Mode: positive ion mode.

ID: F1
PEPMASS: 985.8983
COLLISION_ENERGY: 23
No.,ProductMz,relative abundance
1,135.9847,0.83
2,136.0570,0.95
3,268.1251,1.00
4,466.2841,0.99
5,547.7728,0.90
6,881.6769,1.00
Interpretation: Ion formula probably C63H118NO6+. What was isolated is the M+1 isotope of that ion. Retention time: 1191 s.

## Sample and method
Species: Homo sapiens
MS platform: Thermo Orbitrap Exploris 240
Time: 48 hours post infection
Treatment: HCMV infection (TB40/E-GFP)
Material: cultured fibroblast cells
Strain: HFF-hTERT fibroblasts
Run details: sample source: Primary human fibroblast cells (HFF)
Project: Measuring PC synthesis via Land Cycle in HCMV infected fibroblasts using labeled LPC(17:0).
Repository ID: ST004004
